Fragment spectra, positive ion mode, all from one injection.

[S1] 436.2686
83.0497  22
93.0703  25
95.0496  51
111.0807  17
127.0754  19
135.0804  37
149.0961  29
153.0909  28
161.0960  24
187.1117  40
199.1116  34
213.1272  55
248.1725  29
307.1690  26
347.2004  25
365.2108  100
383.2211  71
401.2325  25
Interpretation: Peaks explained: 383.2211 C24H31O4+, 365.2108 C24H29O3+, 213.1272 C15H17O+, 199.1116 C14H15O+, 187.1117 C13H15O+, 95.0496 C6H7O+. C24H38NO6+; most likely C24H34O6 as [M+NH4]+. No structure assigned. Retention 362 s.

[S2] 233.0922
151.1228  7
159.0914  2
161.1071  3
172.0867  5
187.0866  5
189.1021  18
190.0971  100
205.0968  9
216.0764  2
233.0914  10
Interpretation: Ion formula C12H13N2O3+; adduct and structure open. This scan alone may not settle the call. Some main peaks are unassigned, so the spectrum may be mixed. Retention 364 s.

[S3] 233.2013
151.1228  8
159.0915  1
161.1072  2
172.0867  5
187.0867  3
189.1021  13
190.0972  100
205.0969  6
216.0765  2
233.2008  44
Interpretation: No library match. Formula: undetermined. Small ions: 151.1228 C9H15N2+. Retention 365 s.

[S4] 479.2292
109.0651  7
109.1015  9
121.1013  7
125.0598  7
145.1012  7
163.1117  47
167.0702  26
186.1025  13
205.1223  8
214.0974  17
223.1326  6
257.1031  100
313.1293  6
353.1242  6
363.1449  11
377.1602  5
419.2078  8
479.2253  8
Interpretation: C26H31N4O5+; most likely C26H30N4O5 as [M+H]+. No structure assigned. Retention 369 s.

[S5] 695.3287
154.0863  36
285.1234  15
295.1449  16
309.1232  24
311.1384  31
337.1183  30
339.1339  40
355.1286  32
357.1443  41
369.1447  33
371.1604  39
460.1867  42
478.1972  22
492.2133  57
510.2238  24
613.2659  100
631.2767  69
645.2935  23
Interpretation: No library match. Ranked ion formulas (unconfirmed): C36H47N4O10+ (95% of fragment height). Small ions: 154.0863 C8H12NO2+. Retention 374 s.

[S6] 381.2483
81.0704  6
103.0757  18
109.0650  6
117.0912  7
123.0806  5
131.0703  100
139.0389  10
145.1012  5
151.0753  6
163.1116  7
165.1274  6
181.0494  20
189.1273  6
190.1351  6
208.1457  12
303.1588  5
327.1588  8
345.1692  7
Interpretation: Best ion formula, uncertain: C18H37O8+. Retention 385 s.

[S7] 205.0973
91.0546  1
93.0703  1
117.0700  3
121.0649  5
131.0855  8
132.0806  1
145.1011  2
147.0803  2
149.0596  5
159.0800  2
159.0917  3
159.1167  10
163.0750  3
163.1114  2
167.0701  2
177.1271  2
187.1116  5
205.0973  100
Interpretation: Ion formula C11H13N2O2+; adduct and structure open. Retention 387 s.

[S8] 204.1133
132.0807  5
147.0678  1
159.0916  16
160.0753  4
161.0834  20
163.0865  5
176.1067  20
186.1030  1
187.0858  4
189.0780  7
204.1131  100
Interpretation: Ion formula C11H14N3O+; adduct and structure open. Retention 389 s.

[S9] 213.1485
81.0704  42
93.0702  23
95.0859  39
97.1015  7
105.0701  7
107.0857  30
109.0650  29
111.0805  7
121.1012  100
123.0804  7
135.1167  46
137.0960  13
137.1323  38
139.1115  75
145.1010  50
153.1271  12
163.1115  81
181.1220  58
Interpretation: Peaks explained: 181.1220 C11H17O2+, 163.1115 C11H15O+, 139.1115 C9H15O+. C12H21O3+; most likely C12H20O3 as [M+H]+. No structure assigned. Retention 390 s.

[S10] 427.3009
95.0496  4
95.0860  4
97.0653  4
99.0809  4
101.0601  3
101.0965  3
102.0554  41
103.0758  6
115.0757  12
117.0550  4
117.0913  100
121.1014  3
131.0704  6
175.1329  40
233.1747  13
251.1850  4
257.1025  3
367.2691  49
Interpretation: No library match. Ranked ion formulas (unconfirmed): C19H43N2O8+ (94% of fragment height). Small ions: 131.0704 C6H11O3+, 117.0913 C6H13O2+, 115.0757 C6H11O2+, 103.0758 C5H11O2+, 102.0554 C4H8NO2+. Retention 391 s.

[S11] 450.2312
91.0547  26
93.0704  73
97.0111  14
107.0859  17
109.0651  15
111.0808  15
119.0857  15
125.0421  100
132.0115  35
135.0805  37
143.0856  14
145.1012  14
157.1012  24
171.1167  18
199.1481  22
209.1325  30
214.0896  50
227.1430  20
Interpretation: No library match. Ranked ion formulas (unconfirmed): C24H36NO5S+ (100% of fragment height). Small ions: 171.1167 C13H15+, 157.1012 C12H13+, 119.0857 C9H11+, 111.0808 C7H11O+, 109.0651 C7H9O+, 107.0859 C8H11+, 93.0704 C7H9+, 91.0547 C7H7+. Possible markers: 91.0547 (benzyl or tropylium). Retention 393 s.

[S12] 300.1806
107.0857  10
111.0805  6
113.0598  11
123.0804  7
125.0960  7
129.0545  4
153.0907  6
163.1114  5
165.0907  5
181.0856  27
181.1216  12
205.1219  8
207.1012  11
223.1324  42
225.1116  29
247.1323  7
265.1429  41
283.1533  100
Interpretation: C15H26NO5+; most likely C15H22O5 as [M+NH4]+. No structure assigned. Retention 395 s.

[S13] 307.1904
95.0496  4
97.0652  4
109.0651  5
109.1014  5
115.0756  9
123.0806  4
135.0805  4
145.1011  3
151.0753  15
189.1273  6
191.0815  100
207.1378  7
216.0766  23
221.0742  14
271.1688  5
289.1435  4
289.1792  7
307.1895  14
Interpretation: C18H27O4+; most likely C18H26O4 as [M+H]+. No structure assigned. Some main peaks are unassigned, so the spectrum may be mixed. Retention 398 s.

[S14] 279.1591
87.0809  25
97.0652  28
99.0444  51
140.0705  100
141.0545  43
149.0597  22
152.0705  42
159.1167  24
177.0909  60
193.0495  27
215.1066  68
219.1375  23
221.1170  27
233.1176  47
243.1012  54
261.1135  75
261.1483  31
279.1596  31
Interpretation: C16H23O4+; most likely C16H22O4 as [M+H]+. No structure assigned. Retention 401 s.

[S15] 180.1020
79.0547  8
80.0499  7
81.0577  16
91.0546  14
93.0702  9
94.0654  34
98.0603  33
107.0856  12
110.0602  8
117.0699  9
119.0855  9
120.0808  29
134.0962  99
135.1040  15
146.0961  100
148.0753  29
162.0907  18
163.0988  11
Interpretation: C10H14NO2+; most likely C10H13NO2 as [M+H]+. No structure assigned. Retention 407 s.

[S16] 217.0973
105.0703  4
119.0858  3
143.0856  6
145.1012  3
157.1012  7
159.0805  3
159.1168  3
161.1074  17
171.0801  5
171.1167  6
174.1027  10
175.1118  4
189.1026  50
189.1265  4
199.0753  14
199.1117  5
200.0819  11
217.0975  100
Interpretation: Best ion formula, uncertain: C12H13N2O2+. Retention 409 s.

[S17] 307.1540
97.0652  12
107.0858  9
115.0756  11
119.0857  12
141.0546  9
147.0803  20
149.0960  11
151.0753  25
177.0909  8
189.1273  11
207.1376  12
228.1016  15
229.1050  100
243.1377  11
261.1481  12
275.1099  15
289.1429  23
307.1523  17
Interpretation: Fragment formulas: 289.1429 C17H21O4+, 261.1481 C16H21O3+, 207.1376 C13H19O2+, 151.0753 C9H11O2+, 147.0803 C10H11O+, 119.0857 C9H11+. C17H23O5+; most likely C17H22O5 as [M+H]+. No structure assigned. Retention 412 s.

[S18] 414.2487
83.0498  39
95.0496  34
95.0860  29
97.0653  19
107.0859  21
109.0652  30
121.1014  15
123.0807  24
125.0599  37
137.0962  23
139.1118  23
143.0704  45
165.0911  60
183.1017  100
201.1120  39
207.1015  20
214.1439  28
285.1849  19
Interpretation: C21H36NO7+; most likely C21H35NO7 as [M+H]+. No structure assigned. Retention 419 s.

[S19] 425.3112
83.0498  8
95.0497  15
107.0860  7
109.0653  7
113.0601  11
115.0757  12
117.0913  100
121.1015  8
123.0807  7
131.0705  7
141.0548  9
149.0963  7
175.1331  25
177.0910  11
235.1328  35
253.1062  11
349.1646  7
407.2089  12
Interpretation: Likely PPG (7), CC(O)COC(C)COC(C)COC(C)COC(C)COC(C)COC(C)CO or a close isomer (C21H44O8, [M+H]+). Likely class: Organooxygen compounds. Retention 425 s.
Candidates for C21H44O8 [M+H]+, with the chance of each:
  0.28 PPG (7), CC(O)COC(C)COC(C)COC(C)COC(C)COC(C)COC(C)CO
  0.05 CC(O)COCC(C)OCC(C)OCC(C)OCC(C)OCC(C)OCC(C)O
  0.04 OCCCOCCCOCCCOCCCOCCCOCCCOCCCO
  0.63 none of these

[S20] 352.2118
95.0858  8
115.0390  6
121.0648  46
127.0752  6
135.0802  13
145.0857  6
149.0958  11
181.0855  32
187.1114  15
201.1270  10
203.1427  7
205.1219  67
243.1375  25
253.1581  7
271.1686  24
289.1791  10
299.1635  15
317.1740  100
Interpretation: Fragment formulas: 205.1219 C13H17O2+, 181.0855 C10H13O3+, 121.0648 C8H9O+. C19H30NO5+; most likely C19H26O5 as [M+NH4]+. No structure assigned. Retention 428 s.

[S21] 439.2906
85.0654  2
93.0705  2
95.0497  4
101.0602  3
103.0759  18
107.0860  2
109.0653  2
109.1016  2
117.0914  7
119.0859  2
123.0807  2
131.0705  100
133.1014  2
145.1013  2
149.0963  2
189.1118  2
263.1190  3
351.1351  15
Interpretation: C21H43O9+; most likely C21H42O9 as [M+H]+. No structure assigned. Likely class: Organooxygen compounds. Retention 432 s.
Candidates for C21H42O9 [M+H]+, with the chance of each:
  0.15 CC(O)COC(C)COC(C)COC(C)COC(C)COC(C)COC(C)C(=O)O (in silico)
  0.09 CC(O)COC(C)COC(C)COC(C)COC(C)COC(C)COCCC(=O)O
  0.76 none of these

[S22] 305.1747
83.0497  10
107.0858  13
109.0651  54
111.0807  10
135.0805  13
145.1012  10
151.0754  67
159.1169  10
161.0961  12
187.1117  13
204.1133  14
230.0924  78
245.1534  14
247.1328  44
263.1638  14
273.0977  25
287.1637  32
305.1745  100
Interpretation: Fragments: 247.1328 C15H19O3+, 151.0754 C9H11O2+, 109.0651 C7H9O+. Best ion formula, uncertain: C18H25O4+. Retention 439 s.

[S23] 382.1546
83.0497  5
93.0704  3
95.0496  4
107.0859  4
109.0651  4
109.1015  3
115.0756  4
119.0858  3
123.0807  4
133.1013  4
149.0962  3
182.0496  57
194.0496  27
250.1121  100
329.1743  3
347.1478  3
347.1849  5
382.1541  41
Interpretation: Likely CSc1nc(NCC=C(C)C)c2ncn(C3OC(CO)C(O)C3O)c2n1 (C16H23N5O4S, [M+H]+). Likely class: Purine nucleosides. Retention 440 s.
Candidates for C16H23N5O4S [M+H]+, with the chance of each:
  0.71 CSc1nc(NCC=C(C)C)c2ncn(C3OC(CO)C(O)C3O)c2n1
  0.29 none of these

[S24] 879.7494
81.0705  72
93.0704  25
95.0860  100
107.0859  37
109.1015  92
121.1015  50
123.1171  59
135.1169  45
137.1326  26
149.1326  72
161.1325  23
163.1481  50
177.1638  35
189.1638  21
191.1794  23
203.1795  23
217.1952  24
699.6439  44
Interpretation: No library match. Formula: undetermined. Small ions: 163.1481 C12H19+, 149.1326 C11H17+, 137.1326 C10H17+, 135.1169 C10H15+, 123.1171 C9H15+, 109.1015 C8H13+, 107.0859 C8H11+, 95.0860 C7H11+. Retention 442 s.

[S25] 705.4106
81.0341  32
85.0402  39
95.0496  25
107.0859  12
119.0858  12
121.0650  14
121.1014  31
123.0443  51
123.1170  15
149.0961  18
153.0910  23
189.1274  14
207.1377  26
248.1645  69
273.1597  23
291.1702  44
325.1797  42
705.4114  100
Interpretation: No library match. Ranked ion formulas (unconfirmed): C41H57N2O8+ (88% of fragment height). Small ions: 123.1170 C9H15+, 123.0443 C7H7O2+, 121.0650 C8H9O+, 119.0858 C9H11+, 107.0859 C8H11+, 95.0496 C6H7O+. Retention 451 s.

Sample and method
Source given for the study: Bacillariophyta
MS platform: Q Exactive
Preparation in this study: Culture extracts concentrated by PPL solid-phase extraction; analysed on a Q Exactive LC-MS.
Extract: PPL solid-phase extraction
Data set: Non-targeted metabolomics of diatom culture extracts
Tags: Diatom, Exometabolome, Environmental Metabolomics
Accession: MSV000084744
